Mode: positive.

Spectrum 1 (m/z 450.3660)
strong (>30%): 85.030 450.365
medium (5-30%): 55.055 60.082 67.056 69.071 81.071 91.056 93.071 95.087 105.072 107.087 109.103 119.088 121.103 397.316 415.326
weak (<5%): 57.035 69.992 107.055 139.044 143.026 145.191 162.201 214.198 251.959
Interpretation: Neutral losses: H2O + NH3 to 415.326. Low-mass fragments fit 60.082 C3H10N+, 55.055 C4H7+. Elutes at 428 s.

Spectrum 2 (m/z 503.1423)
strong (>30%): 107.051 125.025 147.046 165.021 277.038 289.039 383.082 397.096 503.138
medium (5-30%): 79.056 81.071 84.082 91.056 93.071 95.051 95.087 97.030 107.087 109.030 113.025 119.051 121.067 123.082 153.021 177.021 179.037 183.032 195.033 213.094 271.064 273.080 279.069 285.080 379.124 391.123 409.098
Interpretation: Neutral losses: C12H20O10 to 179.037. Low-mass fragments fit 84.082 C5H10N+. Elutes at 352 s.

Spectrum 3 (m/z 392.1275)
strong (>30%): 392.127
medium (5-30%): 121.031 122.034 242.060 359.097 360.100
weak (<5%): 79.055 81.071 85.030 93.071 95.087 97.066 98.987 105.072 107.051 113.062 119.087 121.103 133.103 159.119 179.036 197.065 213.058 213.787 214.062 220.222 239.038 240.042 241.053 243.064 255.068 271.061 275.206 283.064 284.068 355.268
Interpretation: Neutral losses: CH4O to 360.100. Low-mass fragments fit 85.030 C4H5O2+, 81.071 C6H9+, 79.055 C6H7+. Elutes at 385 s.

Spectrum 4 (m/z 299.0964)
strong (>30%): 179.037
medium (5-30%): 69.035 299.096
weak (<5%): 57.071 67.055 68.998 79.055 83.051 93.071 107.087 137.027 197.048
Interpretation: Ion formula probably C17H16ClN2O+. Estimated probability 0.59. Elutes at 366 s.
Fragment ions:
- m/z 299.096 C17H16ClN2O+ precursor
- m/z 179.037 C9H8ClN2+
- m/z 69.035 C4H5O+
Chance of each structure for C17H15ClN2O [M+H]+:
- 2-[(7-chloroquinolin-4-yl)amino]-2-phenylethanol, OCC(Nc1ccnc2cc(Cl)ccc12)c1ccccc1, p=0.11
- 2-[(6-chloroquinolin-4-yl)amino]-2-phenylethanol, OCC(Nc1ccnc2ccc(Cl)cc12)c1ccccc1, p=0.04
- none of these, p=0.85

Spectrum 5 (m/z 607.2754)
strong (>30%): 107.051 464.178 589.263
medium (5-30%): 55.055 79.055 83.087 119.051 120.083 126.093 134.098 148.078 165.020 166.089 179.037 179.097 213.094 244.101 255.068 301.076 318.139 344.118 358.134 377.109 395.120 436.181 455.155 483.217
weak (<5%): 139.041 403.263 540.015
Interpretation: Neutral losses: H2O to 589.263. Low-mass fragments fit 79.055 C6H7+, 55.055 C4H7+. Elutes at 365 s.

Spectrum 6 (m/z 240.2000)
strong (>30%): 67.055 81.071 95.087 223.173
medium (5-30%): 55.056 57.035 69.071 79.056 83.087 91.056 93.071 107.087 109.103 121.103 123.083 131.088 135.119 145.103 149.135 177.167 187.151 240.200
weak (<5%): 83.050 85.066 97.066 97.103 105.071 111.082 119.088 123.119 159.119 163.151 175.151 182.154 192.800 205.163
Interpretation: Neutral losses: NH3 to 223.173. Elutes at 367 s.

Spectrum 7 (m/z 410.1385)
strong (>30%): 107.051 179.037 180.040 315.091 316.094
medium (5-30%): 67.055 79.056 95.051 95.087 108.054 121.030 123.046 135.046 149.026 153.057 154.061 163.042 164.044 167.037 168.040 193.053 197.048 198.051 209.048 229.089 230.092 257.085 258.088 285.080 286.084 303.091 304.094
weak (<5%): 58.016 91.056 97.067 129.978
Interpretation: Candidate ion formulas, none certain: C18H24N3O6S+ 0.29. Low-mass fragments fit 67.055 C5H7+. Elutes at 363 s.

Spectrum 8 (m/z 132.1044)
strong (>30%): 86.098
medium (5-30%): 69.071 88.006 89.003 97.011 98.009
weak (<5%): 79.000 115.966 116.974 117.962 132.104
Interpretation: Neutral losses: CH2O2 to 86.098. Low-mass fragments fit 69.071 C5H9+. Elutes at 353 s.

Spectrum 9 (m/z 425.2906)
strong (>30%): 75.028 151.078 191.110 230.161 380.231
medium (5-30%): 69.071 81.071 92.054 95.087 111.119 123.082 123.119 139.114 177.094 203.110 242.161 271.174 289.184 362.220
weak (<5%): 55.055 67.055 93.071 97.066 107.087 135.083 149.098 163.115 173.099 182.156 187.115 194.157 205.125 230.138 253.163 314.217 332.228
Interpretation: Neutral losses: C2H7N to 380.231. Low-mass fragments fit 69.071 C5H9+. Elutes at 393 s.

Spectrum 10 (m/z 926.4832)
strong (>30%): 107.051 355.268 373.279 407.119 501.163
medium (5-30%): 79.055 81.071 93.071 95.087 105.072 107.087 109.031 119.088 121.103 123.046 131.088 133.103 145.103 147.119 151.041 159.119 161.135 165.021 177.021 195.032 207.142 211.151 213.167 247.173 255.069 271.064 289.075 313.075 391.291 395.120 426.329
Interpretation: Low-mass fragments fit 93.071 C7H9+, 79.055 C6H7+. Elutes at 370 s.

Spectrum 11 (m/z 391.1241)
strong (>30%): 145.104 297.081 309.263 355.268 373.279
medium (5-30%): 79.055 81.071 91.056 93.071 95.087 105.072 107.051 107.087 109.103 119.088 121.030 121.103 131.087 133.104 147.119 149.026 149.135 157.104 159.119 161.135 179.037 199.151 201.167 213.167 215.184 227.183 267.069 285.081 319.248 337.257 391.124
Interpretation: Low-mass fragments fit 81.071 C6H9+, 79.055 C6H7+. Elutes at 397 s.

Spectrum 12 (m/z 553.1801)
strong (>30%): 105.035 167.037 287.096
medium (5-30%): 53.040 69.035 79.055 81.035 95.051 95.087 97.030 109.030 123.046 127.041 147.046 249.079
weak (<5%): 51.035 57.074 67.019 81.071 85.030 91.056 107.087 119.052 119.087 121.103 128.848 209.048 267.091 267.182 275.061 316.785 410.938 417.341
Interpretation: Low-mass fragments fit 81.035 C5H5O+, 79.055 C6H7+, 69.035 C4H5O+, 53.040 C4H5+. Elutes at 348 s.

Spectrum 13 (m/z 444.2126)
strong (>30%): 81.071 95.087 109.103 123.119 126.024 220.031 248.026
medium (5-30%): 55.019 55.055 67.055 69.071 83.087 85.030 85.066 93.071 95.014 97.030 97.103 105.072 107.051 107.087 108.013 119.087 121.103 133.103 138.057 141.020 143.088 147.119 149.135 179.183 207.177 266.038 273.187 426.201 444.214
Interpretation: Neutral losses: H2O to 426.201. Low-mass fragments fit 95.014 C5H3O2+, 69.071 C5H9+, 67.055 C5H7+, 55.055 C4H7+, 55.019 C3H3O+. Elutes at 362 s.

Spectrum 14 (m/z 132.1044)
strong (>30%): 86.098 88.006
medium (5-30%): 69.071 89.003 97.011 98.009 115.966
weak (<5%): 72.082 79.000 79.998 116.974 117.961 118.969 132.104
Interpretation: Neutral losses: CH2O2 to 86.098. Low-mass fragments fit 69.071 C5H9+. Elutes at 430 s.

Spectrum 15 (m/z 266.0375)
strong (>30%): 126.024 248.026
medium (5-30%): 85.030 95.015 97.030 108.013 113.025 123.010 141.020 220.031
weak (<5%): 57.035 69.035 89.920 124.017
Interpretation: Neutral losses: H2O to 248.026. Elutes at 362 s.

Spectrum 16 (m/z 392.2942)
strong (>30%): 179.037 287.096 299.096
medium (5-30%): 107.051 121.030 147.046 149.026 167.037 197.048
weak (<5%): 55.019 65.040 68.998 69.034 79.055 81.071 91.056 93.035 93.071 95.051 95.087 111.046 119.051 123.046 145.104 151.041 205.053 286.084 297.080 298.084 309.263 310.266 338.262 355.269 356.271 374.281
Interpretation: Ion formula probably C22H38N3O3+. A better scan would help confirm this. Elutes at 397 s.

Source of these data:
Organism: Mus musculus
Mass spectrometer: Q Exactive
Title: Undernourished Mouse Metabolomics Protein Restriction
